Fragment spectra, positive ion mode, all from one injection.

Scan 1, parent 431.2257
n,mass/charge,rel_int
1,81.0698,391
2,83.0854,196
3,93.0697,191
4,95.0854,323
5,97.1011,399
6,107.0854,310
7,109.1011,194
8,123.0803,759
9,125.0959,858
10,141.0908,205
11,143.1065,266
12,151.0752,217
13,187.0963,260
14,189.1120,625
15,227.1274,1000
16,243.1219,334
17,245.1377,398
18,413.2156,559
Best ion formula, uncertain: C21H35O9+. Elutes at 4.6 min.
Annotated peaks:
- 81.0698 = C6H9+
- 83.0854 = C6H11+
- 93.0697 = C7H9+
- 95.0854 = C7H11+
- 97.1011 = C7H13+
- 107.0854 = C8H11+
- 109.1011 = C8H13+
- 123.0803 = C8H11O+
- 125.0959 = C8H13O+
- 141.0908 = C8H13O2+
- 143.1065 = C8H15O2+
- 151.0752 = C9H11O2+
- 187.0963 = C9H15O4+
- 189.1120 = C9H17O4+
- 227.1274 = C12H19O4+
- 243.1219 = C12H19O5+
- 245.1377 = C12H21O5+
- 413.2156 = C21H33O8+ (loss of H2O)

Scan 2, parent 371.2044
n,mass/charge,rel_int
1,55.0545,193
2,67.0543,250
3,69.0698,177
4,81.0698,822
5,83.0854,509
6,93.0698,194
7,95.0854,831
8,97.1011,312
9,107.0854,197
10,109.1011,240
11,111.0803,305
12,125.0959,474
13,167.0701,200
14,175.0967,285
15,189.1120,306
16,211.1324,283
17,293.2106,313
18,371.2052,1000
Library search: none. No confident formula. By mass alone: 125.0959 C8H13O+, 111.0803 C7H11O+, 109.1011 C8H13+, 107.0854 C8H11+, 97.1011 C7H13+, 95.0854 C7H11+, 93.0698 C7H9+, 83.0854 C6H11+, 81.0698 C6H9+, 69.0698 C5H9+, 67.0543 C5H7+, 55.0545 C4H7+. Elutes at 4.6 min.

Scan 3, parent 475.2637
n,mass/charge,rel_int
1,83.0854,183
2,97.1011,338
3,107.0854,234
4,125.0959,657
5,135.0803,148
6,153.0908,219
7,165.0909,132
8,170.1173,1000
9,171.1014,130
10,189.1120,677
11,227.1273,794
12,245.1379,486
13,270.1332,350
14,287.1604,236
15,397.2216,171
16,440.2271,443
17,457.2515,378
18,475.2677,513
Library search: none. Candidate ion formulas, none certain: C22H39N2O9+ 0.71. Top candidate: [M+H]+ of C22H38N2O9. Under C22H39N2O9+: assigned ions: 440.2271 C22H34NO8+, 397.2216 C21H33O7+, 287.1604 C13H23N2O5+, 270.1332 C13H20NO5+, 245.1379 C12H21O5+, 227.1273 C12H19O4+, 189.1120 C9H17O4+, 171.1014 C9H15O3+, 170.1173 C9H16NO2+, 165.0909 C10H13O2+, 153.0908 C9H13O2+, 135.0803 C9H11O+, 125.0959 C8H13O+, 107.0854 C8H11+, 97.1011 C7H13+, 83.0854 C6H11+. Mass differences fit H2O + NH3 to 440.2271. Elutes at 4.6 min.

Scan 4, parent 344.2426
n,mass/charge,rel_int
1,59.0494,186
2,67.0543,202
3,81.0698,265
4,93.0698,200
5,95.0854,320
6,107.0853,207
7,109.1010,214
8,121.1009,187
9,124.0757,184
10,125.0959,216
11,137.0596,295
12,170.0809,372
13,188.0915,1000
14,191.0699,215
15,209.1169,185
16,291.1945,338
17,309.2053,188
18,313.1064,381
C18H34NO5+; most likely C18H33NO5 as [M+H]+. No structure assigned. Class: Carboxylic acids and derivatives. A better scan would help confirm this. Confidence 0.90. Elutes at 4.6 min.
Annotated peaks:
- 59.0494 = C3H7O+
- 67.0543 = C5H7+
- 81.0698 = C6H9+
- 93.0698 = C7H9+
- 95.0854 = C7H11+
- 107.0853 = C8H11+
- 109.1010 = C8H13+
- 121.1009 = C9H13+
- 124.0757 = C7H10NO+
- 125.0959 = C8H13O+
- 137.0596 = C8H9O2+
- 170.0809 = C8H12NO3+
- 188.0915 = C8H14NO4+
- 291.1945 = C18H27O3+ (loss of 2 H2O + NH3)
- 309.2053 = C18H29O4+ (loss of H2O + NH3)

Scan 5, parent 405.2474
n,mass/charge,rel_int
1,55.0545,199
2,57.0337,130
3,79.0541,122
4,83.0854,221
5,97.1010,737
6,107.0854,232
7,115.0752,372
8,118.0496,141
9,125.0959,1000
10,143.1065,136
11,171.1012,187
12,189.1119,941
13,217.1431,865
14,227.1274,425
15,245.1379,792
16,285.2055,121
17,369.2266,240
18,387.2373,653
Best ion formula, uncertain: C20H37O8+. Elutes at 4.6 min.
Annotated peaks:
- 55.0545 = C4H7+
- 57.0337 = C3H5O+
- 79.0541 = C6H7+
- 83.0854 = C6H11+
- 97.1010 = C7H13+
- 107.0854 = C8H11+
- 115.0752 = C6H11O2+
- 125.0959 = C8H13O+
- 143.1065 = C8H15O2+
- 171.1012 = C9H15O3+
- 189.1119 = C9H17O4+
- 217.1431 = C11H21O4+
- 227.1274 = C12H19O4+
- 245.1379 = C12H21O5+
- 285.2055 = C16H29O4+
- 369.2266 = C20H33O6+ (loss of 2 H2O)
- 387.2373 = C20H35O7+ (loss of H2O)

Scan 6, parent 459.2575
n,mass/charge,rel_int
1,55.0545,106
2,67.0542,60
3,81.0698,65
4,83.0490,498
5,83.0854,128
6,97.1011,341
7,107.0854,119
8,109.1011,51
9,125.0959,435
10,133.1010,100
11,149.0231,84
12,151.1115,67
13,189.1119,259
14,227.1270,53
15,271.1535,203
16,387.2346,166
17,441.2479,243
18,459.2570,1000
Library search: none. Candidate ion formulas, none certain: C23H39O9+ 0.90. Under C23H39O9+: fragments: 441.2479 C23H37O8+, 271.1535 C14H23O5+, 227.1270 C12H19O4+, 189.1119 C9H17O4+, 151.1115 C10H15O+, 149.0231 C8H5O3+, 133.1010 C10H13+, 125.0959 C8H13O+, 109.1011 C8H13+, 107.0854 C8H11+, 97.1011 C7H13+, 83.0854 C6H11+, 83.0490 C5H7O+, 81.0698 C6H9+, 67.0542 C5H7+, 55.0545 C4H7+. Mass differences fit H2O to 441.2479. Elutes at 4.6 min.

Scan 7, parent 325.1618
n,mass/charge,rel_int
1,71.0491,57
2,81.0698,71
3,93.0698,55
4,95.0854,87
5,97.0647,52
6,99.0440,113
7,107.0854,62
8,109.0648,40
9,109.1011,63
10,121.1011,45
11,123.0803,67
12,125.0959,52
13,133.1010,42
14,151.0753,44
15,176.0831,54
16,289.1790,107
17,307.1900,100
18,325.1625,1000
Best ion formula, uncertain: C15H26NaO6+. Confidence 0.56. Elutes at 4.7 min.
Annotated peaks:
- 71.0491 = C4H7O+
- 81.0698 = C6H9+
- 93.0698 = C7H9+
- 95.0854 = C7H11+
- 97.0647 = C6H9O+
- 99.0440 = C5H7O2+
- 107.0854 = C8H11+
- 109.0648 = C7H9O+
- 109.1011 = C8H13+
- 121.1011 = C9H13+
- 123.0803 = C8H11O+
- 125.0959 = C8H13O+
- 133.1010 = C10H13+
- 151.0753 = C9H11O2+
- 176.0831 = C11H12O2+•
- 325.1625 = C15H26NaO6+ precursor

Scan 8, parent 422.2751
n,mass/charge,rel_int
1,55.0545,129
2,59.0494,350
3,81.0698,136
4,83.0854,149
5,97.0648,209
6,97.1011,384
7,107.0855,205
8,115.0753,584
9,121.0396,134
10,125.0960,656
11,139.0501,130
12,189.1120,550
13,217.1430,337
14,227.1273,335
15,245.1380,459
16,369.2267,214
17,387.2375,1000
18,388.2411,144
Best ion formula, uncertain: C20H40NO8+. Elutes at 4.7 min.
Annotated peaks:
- 55.0545 = C4H7+
- 59.0494 = C3H7O+
- 81.0698 = C6H9+
- 83.0854 = C6H11+
- 97.0648 = C6H9O+
- 97.1011 = C7H13+
- 107.0855 = C8H11+
- 115.0753 = C6H11O2+
- 125.0960 = C8H13O+
- 189.1120 = C9H17O4+
- 217.1430 = C11H21O4+
- 227.1273 = C12H19O4+
- 245.1380 = C12H21O5+
- 369.2267 = C20H33O6+ (loss of 2 H2O + NH3)
- 387.2375 = C20H35O7+ (loss of H2O + NH3)

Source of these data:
Source given for the study: built environment
Mass spectrometer: Q Exactive
Study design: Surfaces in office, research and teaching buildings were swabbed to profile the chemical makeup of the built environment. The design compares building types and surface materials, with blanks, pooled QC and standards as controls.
This injection: extract: 50% ethanol; method: C18 positive ESI Q Exactive Plus; surface location: stair_handrail; material: metal surface swab; setting: teaching building
Dataset: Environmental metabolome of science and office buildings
